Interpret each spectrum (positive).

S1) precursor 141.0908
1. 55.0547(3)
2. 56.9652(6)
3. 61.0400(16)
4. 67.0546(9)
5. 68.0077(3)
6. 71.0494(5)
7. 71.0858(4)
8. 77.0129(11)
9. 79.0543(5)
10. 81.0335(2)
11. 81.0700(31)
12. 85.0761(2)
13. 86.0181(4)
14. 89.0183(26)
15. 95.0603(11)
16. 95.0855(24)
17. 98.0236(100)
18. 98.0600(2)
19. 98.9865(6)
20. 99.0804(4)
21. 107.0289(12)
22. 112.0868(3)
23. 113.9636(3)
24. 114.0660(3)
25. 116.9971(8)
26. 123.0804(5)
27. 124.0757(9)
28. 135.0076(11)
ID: Ion C8H13O2+, likely [M+H]+ of C8H12O2; structure open. Much of the strong signal is not assigned to this ion. Retention 173 s.

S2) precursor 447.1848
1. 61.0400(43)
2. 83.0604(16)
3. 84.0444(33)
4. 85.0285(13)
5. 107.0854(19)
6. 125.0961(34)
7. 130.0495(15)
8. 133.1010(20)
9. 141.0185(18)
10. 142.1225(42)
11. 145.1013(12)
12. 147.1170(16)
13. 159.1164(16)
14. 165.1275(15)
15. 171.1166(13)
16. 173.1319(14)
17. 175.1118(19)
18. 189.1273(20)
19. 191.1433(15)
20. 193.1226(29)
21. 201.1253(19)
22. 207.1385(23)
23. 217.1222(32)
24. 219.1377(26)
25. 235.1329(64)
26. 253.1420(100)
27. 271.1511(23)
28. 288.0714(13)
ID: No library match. No formula scored well. By mass alone: 173.1319 C13H17+, 171.1166 C13H15+, 165.1275 C11H17O+, 159.1164 C12H15+, 147.1170 C11H15+, 145.1013 C11H13+, 142.1225 C8H16NO+, 141.0185 C6H5O4+, 133.1010 C10H13+, 130.0495 C5H8NO3+, 125.0961 C8H13O+, 107.0854 C8H11+, 85.0285 C4H5O2+, 84.0444 C4H6NO+, 83.0604 C4H7N2+. Possible markers: 84.0444 (glutamate or glutamine fragment). Retention 173 s.

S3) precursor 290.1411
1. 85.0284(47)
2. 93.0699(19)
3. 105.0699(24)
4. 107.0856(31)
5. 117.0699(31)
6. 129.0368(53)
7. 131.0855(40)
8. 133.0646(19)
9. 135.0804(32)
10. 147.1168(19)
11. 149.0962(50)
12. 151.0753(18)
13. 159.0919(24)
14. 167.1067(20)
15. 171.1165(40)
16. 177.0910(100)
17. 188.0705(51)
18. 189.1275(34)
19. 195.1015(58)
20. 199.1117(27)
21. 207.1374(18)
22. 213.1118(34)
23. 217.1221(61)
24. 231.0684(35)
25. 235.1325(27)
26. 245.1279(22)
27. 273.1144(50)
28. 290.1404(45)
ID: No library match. No formula scored well. Losses from the precursor: NH3 to 273.1144, C3H9N to 231.0684. By mass alone: 171.1165 C13H15+, 159.0919 C10H11N2+, 147.1168 C11H15+, 131.0855 C10H11+, 117.0699 C9H9+, 107.0856 C8H11+, 105.0699 C8H9+, 93.0699 C7H9+, 85.0284 C4H5O2+. Possible markers: 159.0919 (tryptophan immonium). Retention 173 s.

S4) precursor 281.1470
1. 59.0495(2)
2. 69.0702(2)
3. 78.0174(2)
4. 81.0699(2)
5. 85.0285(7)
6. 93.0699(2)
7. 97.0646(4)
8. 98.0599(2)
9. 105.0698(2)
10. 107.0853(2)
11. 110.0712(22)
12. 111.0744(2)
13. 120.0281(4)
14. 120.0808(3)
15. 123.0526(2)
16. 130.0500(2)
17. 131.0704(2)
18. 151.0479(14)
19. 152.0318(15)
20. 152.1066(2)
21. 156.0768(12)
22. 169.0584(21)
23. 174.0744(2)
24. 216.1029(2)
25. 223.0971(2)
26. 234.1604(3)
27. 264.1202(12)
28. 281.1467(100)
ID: The ion is C12H22N2NaO4+. Class: Carboxylic acids and derivatives. Confidence 0.99. Retention 174 s.
Peak assignments: m/z 59.0495 C3H7O+ | m/z 69.0702 C5H9+ | m/z 81.0699 C6H9+ | m/z 85.0285 C4H5O2+ | m/z 93.0699 C7H9+ | m/z 97.0646 C6H9O+ | m/z 98.0599 C5H8NO+ | m/z 105.0698 C8H9+ | m/z 107.0853 C8H11+ | m/z 120.0808 C8H10N+ | m/z 123.0526 C4H8N2NaO+ | m/z 130.0500 C5H8NO3+ | m/z 131.0704 C6H11O3+ | m/z 151.0479 C5H8N2NaO2+ | m/z 152.0318 C5H7NNaO3+ | m/z 152.1066 C9H14NO+ | m/z 169.0584 C5H10N2NaO3+ | m/z 174.0744 C5H13NNaO4+ | m/z 264.1202 C12H19NNaO4+ | m/z 281.1467 precursor

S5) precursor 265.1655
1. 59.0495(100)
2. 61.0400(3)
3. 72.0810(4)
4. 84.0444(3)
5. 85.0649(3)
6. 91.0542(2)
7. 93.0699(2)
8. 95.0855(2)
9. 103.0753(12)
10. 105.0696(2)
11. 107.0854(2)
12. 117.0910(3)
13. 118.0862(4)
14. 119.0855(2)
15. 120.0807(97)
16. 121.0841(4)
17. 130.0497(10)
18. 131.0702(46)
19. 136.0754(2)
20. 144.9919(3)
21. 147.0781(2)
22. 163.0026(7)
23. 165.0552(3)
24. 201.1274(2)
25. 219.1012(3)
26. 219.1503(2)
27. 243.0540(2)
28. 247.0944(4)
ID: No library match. No formula scored well. By mass alone: 131.0702 C6H11O3+, 120.0807 C8H10N+, 103.0753 C5H11O2+, 59.0495 C3H7O+. Possible markers: 120.0807 (phenylalanine immonium). Retention 175 s.

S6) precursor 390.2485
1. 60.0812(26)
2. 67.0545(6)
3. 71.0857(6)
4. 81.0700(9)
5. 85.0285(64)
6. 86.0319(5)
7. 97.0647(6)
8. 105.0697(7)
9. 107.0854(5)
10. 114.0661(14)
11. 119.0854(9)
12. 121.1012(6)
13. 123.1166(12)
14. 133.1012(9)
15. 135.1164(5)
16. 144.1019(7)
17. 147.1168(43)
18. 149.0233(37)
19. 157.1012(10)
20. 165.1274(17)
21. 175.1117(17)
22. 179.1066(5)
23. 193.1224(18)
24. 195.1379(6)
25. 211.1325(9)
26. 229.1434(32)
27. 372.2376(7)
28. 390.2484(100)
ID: Ion C19H36NO7+, likely [M+H]+ of C19H35NO7; structure open. Confidence 0.92. Retention 176 s.
Peak assignments: m/z 60.0812 C3H10N+ | m/z 67.0545 C5H7+ | m/z 71.0857 C5H11+ | m/z 81.0700 C6H9+ | m/z 85.0285 C4H5O2+ | m/z 97.0647 C6H9O+ | m/z 105.0697 C8H9+ | m/z 107.0854 C8H11+ | m/z 119.0854 C9H11+ | m/z 121.1012 C9H13+ | m/z 123.1166 C9H15+ | m/z 133.1012 C10H13+ | m/z 135.1164 C10H15+ | m/z 144.1019 C7H14NO2+ | m/z 147.1168 C11H15+ | m/z 149.0233 C8H5O3+ | m/z 157.1012 C12H13+ | m/z 165.1274 C11H17O+ | m/z 175.1117 C12H15O+ | m/z 179.1066 C11H15O2+ | m/z 193.1224 C12H17O2+ | m/z 195.1379 C12H19O2+ | m/z 211.1325 C12H19O3+ | m/z 229.1434 C12H21O4+ | m/z 372.2376 C19H34NO6+ | m/z 390.2484 precursor

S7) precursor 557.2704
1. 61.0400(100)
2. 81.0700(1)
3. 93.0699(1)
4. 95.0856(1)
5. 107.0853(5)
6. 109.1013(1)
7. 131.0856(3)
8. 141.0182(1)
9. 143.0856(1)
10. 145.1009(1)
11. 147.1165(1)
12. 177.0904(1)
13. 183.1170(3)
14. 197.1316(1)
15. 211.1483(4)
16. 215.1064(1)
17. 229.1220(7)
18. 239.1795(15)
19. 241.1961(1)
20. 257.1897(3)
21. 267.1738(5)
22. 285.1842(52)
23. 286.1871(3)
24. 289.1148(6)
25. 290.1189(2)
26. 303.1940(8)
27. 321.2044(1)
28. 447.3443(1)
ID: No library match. Ranked ion formulas (unconfirmed): C26H41N2O11+ 0.33. Retention 177 s.

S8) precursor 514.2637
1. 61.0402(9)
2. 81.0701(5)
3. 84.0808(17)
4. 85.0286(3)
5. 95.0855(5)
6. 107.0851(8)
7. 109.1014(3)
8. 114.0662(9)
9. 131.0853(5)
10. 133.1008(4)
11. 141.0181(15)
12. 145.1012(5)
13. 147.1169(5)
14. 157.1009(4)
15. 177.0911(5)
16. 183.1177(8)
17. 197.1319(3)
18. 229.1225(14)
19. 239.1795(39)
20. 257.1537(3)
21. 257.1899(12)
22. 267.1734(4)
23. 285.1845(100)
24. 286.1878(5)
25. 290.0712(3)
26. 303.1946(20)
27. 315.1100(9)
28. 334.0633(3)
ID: Ion C25H40NO10+, likely [M+NH4]+ of C25H36O10; structure open. Confidence 0.78. Retention 177 s.
Peak assignments: m/z 81.0701 C6H9+ | m/z 95.0855 C7H11+ | m/z 107.0851 C8H11+ | m/z 131.0853 C10H11+ | m/z 133.1008 C10H13+ | m/z 141.0181 C6H5O4+ | m/z 145.1012 C11H13+ | m/z 147.1169 C11H15+ | m/z 177.0911 C11H13O2+ | m/z 183.1177 C14H15+ | m/z 229.1225 C15H17O2+ | m/z 239.1795 C18H23+ | m/z 257.1899 C18H25O+ | m/z 285.1845 C19H25O2+ | m/z 303.1946 C19H27O3+

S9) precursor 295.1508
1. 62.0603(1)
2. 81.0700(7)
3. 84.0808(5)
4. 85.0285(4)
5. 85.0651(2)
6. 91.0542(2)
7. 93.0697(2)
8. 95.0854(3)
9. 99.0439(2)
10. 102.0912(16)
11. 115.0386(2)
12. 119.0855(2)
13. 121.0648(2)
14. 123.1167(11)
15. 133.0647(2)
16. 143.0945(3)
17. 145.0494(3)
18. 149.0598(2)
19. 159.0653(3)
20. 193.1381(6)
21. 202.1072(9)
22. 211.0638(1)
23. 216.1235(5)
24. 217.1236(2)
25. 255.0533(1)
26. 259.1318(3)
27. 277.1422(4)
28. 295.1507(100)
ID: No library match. Ranked ion formulas (unconfirmed): C11H23N2O7+ 0.47. By mass alone: 159.0653 C7H11O4+, 123.1167 C9H15+, 119.0855 C9H11+, 115.0386 C5H7O3+, 102.0912 C5H12NO+, 99.0439 C5H7O2+, 95.0854 C7H11+, 93.0697 C7H9+, 91.0542 C7H7+, 85.0651 C5H9O+, 85.0285 C4H5O2+, 84.0808 C5H10N+, 81.0700 C6H9+, 62.0603 C2H8NO+. Possible markers: 84.0808 (lysine or pipecolate immonium). Retention 178 s.

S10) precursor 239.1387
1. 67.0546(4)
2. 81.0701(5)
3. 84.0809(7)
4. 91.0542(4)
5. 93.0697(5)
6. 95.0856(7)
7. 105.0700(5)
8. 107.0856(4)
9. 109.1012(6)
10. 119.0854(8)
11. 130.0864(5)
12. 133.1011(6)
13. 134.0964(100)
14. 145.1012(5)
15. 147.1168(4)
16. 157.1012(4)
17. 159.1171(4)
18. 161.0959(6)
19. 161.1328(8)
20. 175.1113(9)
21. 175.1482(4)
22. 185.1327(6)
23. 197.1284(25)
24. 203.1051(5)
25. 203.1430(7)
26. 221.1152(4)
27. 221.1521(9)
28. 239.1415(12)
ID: Best ion formula, uncertain: C12H19N2O3+. Confidence 0.59. Retention 178 s.
Peak assignments: m/z 67.0546 C5H7+ | m/z 81.0701 C6H9+ | m/z 84.0809 C5H10N+ | m/z 93.0697 C7H9+ | m/z 95.0856 C7H11+ | m/z 105.0700 C8H9+ | m/z 109.1012 C8H13+ | m/z 119.0854 C9H11+ | m/z 130.0864 C6H12NO2+ | m/z 133.1011 C10H13+ | m/z 134.0964 C9H12N+ | m/z 145.1012 C11H13+ | m/z 161.0959 C11H13O+ | m/z 197.1284 C10H17N2O2+ | m/z 239.1415 precursor

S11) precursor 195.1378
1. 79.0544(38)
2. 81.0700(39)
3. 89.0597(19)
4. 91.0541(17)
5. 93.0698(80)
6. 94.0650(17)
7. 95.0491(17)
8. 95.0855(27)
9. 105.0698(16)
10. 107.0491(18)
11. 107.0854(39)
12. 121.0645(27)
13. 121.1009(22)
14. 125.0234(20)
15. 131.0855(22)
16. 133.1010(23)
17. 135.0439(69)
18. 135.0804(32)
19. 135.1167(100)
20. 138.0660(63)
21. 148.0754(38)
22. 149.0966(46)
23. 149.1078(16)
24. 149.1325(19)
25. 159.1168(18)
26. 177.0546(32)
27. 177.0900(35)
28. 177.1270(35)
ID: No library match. No formula scored well. Losses from the precursor: H2O to 177.1270, CH2O2 to 149.1325, C2H6O to 149.0966, C2H4O2 to 135.1167. By mass alone: 149.1325 C11H17+, 149.1078 C9H13N2+, 149.0966 C10H13O+, 138.0660 C6H8N3O+, 135.1167 C10H15+, 135.0804 C9H11O+, 133.1010 C10H13+, 121.1009 C9H13+, 121.0645 C8H9O+, 107.0854 C8H11+, 107.0491 C7H7O+, 105.0698 C8H9+, 95.0855 C7H11+, 95.0491 C6H7O+, 93.0698 C7H9+, 91.0541 C7H7+, 89.0597 C4H9O2+, 81.0700 C6H9+, 79.0544 C6H7+. Possible markers: 91.0541 (benzyl or tropylium), 89.0597 (polyethylene glycol unit). Retention 179 s.

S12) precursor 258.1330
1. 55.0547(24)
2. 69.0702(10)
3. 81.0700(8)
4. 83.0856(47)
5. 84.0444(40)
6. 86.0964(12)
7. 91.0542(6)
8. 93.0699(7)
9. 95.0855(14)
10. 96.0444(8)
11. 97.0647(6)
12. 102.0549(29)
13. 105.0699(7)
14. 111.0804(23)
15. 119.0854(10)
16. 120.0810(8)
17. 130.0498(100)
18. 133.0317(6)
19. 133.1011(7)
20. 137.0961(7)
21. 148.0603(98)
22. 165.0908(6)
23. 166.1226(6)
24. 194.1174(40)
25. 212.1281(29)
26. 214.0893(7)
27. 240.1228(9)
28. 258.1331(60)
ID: [M+H]+ of C12H19NO5; a weak lead is 2-[[(E)-hept-2-enoyl]amino]pentanedioic acid, CCCCC=CC(=O)NC(CCC(=O)O)C(=O)O or something close to it. Confidence 0.50. Retention 180 s.
Peak assignments: m/z 55.0547 C4H7+ | m/z 69.0702 C5H9+ | m/z 81.0700 C6H9+ | m/z 83.0856 C6H11+ | m/z 84.0444 C4H6NO+ | m/z 86.0964 C5H12N+ | m/z 91.0542 C7H7+ | m/z 93.0699 C7H9+ | m/z 95.0855 C7H11+ | m/z 96.0444 C5H6NO+ | m/z 97.0647 C6H9O+ | m/z 102.0549 C4H8NO2+ | m/z 105.0699 C8H9+ | m/z 111.0804 C7H11O+ | m/z 119.0854 C9H11+ | m/z 120.0810 C8H10N+ | m/z 130.0498 C5H8NO3+ | m/z 133.1011 C10H13+ | m/z 137.0961 C9H13O+ | m/z 148.0603 C5H10NO4+ | m/z 165.0908 C10H13O2+ | m/z 166.1226 C10H16NO+ | m/z 194.1174 C11H16NO2+ | m/z 212.1281 C11H18NO3+ | m/z 240.1228 C12H18NO4+ | m/z 258.1331 precursor
Possible structures for C12H19NO5 [M+H]+ (probability): 2-[[(E)-hept-2-enoyl]amino]pentanedioic acid, CCCCC=CC(=O)NC(CCC(=O)O)C(=O)O: 0.41 | 2-(cyclohexanecarbonylamino)pentanedioic acid, O=C(O)CCC(NC(=O)C1CCCCC1)C(=O)O: 0.05 | none of these: 0.54

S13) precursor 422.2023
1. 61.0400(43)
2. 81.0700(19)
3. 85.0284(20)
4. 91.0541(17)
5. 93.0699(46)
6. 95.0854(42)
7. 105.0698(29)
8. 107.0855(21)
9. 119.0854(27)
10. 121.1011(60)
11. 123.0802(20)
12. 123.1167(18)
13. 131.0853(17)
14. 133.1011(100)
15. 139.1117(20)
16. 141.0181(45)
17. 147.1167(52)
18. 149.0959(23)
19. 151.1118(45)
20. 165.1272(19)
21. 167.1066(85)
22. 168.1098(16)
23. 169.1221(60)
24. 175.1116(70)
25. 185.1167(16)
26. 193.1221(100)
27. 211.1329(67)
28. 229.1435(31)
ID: Ion C18H32NO10+, likely [M+NH4]+ of C18H28O10; structure open. Confidence 0.79. Retention 180 s.
Peak assignments: m/z 81.0700 C6H9+ | m/z 85.0284 C4H5O2+ | m/z 91.0541 C7H7+ | m/z 93.0699 C7H9+ | m/z 95.0854 C7H11+ | m/z 105.0698 C8H9+ | m/z 107.0855 C8H11+ | m/z 119.0854 C9H11+ | m/z 121.1011 C9H13+ | m/z 123.0802 C8H11O+ | m/z 123.1167 C9H15+ | m/z 131.0853 C10H11+ | m/z 133.1011 C10H13+ | m/z 139.1117 C9H15O+ | m/z 141.0181 C6H5O4+ | m/z 147.1167 C11H15+ | m/z 149.0959 C10H13O+ | m/z 151.1118 C10H15O+ | m/z 165.1272 C11H17O+ | m/z 167.1066 C10H15O2+ | m/z 169.1221 C10H17O2+ | m/z 175.1116 C12H15O+ | m/z 185.1167 C10H17O3+ | m/z 193.1221 C12H17O2+ | m/z 211.1329 C12H19O3+ | m/z 229.1435 C12H21O4+

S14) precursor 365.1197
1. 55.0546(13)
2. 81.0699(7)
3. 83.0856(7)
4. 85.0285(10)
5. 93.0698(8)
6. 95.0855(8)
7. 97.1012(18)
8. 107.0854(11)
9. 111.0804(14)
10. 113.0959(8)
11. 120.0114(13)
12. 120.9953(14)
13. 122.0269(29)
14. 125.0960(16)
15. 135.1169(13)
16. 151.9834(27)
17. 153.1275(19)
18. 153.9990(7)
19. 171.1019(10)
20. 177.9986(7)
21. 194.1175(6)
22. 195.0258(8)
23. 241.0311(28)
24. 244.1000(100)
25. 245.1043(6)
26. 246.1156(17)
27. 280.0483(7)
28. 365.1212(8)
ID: Ion C14H25N2O5S2+, likely [M+H]+ of C14H24N2O5S2; structure open. Confidence 0.79. Retention 181 s.
Peak assignments: m/z 55.0546 C4H7+ | m/z 81.0699 C6H9+ | m/z 83.0856 C6H11+ | m/z 85.0285 C4H5O2+ | m/z 93.0698 C7H9+ | m/z 95.0855 C7H11+ | m/z 97.1012 C7H13+ | m/z 107.0854 C8H11+ | m/z 111.0804 C7H11O+ | m/z 113.0959 C7H13O+ | m/z 120.0114 C3H6NO2S+ | m/z 120.9953 C3H5O3S+ | m/z 122.0269 C3H8NO2S+ | m/z 125.0960 C8H13O+ | m/z 135.1169 C10H15+ | m/z 151.9834 C3H6NO2S2+ | m/z 153.1275 C10H17O+ | m/z 153.9990 C3H8NO2S2+ | m/z 171.1019 C9H15O3+ | m/z 177.9986 C5H8NO2S2+ | m/z 194.1175 C11H16NO2+ | m/z 241.0311 C6H13N2O4S2+ | m/z 244.1000 C11H18NO3S+ | m/z 246.1156 C11H20NO3S+ | m/z 365.1212 precursor

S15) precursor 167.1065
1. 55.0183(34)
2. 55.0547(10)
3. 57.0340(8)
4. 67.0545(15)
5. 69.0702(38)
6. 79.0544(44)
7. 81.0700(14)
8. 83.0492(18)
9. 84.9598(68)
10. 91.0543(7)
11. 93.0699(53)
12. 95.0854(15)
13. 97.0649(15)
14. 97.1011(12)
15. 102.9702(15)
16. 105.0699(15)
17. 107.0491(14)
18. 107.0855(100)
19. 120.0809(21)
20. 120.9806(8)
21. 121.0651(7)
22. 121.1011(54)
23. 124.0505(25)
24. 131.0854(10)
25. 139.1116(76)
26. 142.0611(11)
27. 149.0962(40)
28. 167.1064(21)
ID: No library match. No formula scored well. Losses from the precursor: H2O to 149.0962, CO to 139.1116, CH2O2 to 121.1011, C2H4O2 to 107.0855. By mass alone: 149.0962 C10H13O+, 139.1116 C9H15O+, 124.0505 C5H6N3O+, 121.1011 C9H13+, 121.0651 C8H9O+, 120.0809 C8H10N+, 107.0855 C8H11+, 107.0491 C7H7O+, 105.0699 C8H9+, 97.1011 C7H13+, 97.0649 C6H9O+, 95.0854 C7H11+, 93.0699 C7H9+, 91.0543 C7H7+, 83.0492 C5H7O+, 81.0700 C6H9+, 79.0544 C6H7+, 69.0702 C5H9+, 67.0545 C5H7+, 57.0340 C3H5O+, 55.0547 C4H7+, 55.0183 C3H3O+. Possible markers: 120.0809 (phenylalanine immonium). Retention 181 s.

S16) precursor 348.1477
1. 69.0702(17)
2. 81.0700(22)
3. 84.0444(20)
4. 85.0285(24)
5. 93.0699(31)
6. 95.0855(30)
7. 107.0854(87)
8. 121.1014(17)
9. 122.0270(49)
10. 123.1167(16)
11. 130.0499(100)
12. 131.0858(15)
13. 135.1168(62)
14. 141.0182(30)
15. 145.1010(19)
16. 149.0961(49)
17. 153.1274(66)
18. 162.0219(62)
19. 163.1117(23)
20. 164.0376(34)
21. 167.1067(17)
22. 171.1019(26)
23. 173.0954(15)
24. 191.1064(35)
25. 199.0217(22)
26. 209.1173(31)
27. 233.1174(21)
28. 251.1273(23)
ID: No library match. Ranked ion formulas (unconfirmed): C15H26NO6S+ 0.71. Under C15H26NO6S+: fragment formulas: 251.1273 C14H19O4+, 233.1174 C14H17O3+, 209.1173 C12H17O3+, 191.1064 C12H15O2+, 173.0954 C12H13O+, 171.1019 C9H15O3+, 167.1067 C10H15O2+, 164.0376 C5H10NO3S+, 163.1117 C11H15O+, 162.0219 C5H8NO3S+, 153.1274 C10H17O+, 149.0961 C10H13O+, 145.1010 C11H13+, 141.0182 C6H5O4+, 135.1168 C10H15+, 131.0858 C10H11+, 130.0499 C5H8NO3+, 123.1167 C9H15+, 122.0270 C3H8NO2S+, 121.1014 C9H13+, 107.0854 C8H11+, 95.0855 C7H11+, 93.0699 C7H9+, 85.0285 C4H5O2+, 84.0444 C4H6NO+, 81.0700 C6H9+, 69.0702 C5H9+. Retention 182 s.

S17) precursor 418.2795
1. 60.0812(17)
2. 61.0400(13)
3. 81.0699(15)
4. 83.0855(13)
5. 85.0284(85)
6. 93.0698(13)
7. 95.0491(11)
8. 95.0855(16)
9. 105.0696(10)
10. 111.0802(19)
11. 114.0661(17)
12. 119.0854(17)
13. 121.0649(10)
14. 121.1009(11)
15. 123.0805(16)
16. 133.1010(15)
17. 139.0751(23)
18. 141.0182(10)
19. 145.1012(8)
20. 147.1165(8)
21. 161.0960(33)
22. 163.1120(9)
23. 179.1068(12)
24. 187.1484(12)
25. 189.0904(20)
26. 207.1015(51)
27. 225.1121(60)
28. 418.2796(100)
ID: Tentatively the lipid CAR 14:1;O3 (C21H39NO7, [M+H]+). Confidence 0.53. Retention 184 s.
Peak assignments: m/z 60.0812 C3H10N+ | m/z 81.0699 C6H9+ | m/z 83.0855 C6H11+ | m/z 85.0284 C4H5O2+ | m/z 93.0698 C7H9+ | m/z 95.0491 C6H7O+ | m/z 95.0855 C7H11+ | m/z 105.0696 C8H9+ | m/z 111.0802 C7H11O+ | m/z 119.0854 C9H11+ | m/z 121.0649 C8H9O+ | m/z 121.1009 C9H13+ | m/z 123.0805 C8H11O+ | m/z 133.1010 C10H13+ | m/z 139.0751 C8H11O2+ | m/z 141.0182 C6H5O4+ | m/z 145.1012 C11H13+ | m/z 147.1165 C11H15+ | m/z 161.0960 C11H13O+ | m/z 163.1120 C11H15O+ | m/z 179.1068 C11H15O2+ | m/z 187.1484 C14H19+ | m/z 189.0904 C12H13O2+ | m/z 207.1015 C12H15O3+ | m/z 225.1121 C12H17O4+ | m/z 418.2796 precursor

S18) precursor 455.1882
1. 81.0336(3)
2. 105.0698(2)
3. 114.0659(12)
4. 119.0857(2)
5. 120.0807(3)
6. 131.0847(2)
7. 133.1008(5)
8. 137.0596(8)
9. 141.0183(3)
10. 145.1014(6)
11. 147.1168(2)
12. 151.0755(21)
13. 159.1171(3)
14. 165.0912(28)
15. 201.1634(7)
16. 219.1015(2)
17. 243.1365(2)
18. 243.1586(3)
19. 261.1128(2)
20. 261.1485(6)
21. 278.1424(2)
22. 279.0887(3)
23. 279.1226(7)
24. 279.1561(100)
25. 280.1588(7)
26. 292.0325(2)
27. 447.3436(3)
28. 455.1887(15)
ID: Best ion formula, uncertain: C20H32NaO10+. Confidence 0.59. Retention 184 s.
Peak assignments: m/z 133.1008 C10H13+ | m/z 137.0596 C8H9O2+ | m/z 145.1014 C11H13+ | m/z 151.0755 C9H11O2+ | m/z 165.0912 C10H13O2+ | m/z 201.1634 C15H21+ | m/z 261.1485 C16H21O3+ | m/z 279.1226 C15H19O5+ | m/z 279.1561 C14H24NaO4+ | m/z 455.1887 precursor

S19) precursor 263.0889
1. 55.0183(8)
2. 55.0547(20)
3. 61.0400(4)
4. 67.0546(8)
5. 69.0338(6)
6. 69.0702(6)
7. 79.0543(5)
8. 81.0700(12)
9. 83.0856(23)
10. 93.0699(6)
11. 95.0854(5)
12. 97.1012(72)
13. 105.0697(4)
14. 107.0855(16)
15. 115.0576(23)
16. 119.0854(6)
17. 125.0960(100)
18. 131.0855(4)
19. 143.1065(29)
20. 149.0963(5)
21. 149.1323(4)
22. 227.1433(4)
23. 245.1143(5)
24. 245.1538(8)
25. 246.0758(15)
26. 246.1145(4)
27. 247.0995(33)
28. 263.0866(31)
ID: Best ion formula, uncertain: C12H16NaO5+. Confidence 0.73. Retention 184 s.
Peak assignments: m/z 55.0183 C3H3O+ | m/z 55.0547 C4H7+ | m/z 67.0546 C5H7+ | m/z 69.0338 C4H5O+ | m/z 69.0702 C5H9+ | m/z 79.0543 C6H7+ | m/z 81.0700 C6H9+ | m/z 83.0856 C6H11+ | m/z 93.0699 C7H9+ | m/z 95.0854 C7H11+ | m/z 97.1012 C7H13+ | m/z 105.0697 C8H9+ | m/z 107.0855 C8H11+ | m/z 119.0854 C9H11+ | m/z 125.0960 C8H13O+ | m/z 143.1065 C8H15O2+ | m/z 149.0963 C10H13O+ | m/z 263.0866 precursor
Possible structures for C12H16O5 [M+Na]+ (probability): CMPF, CCCc1oc(CCC(=O)O)c(C(=O)O)c1C: 0.10 | none of these: 0.90

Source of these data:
Species: Homo sapiens
Acquired on: Q Exactive
Method: C18 RP-UHPLC, positive mode, Q Exactive
Material: urine
Data set: IIN - Seed Urine Data
Keywords: Urine, Diabetes, Human
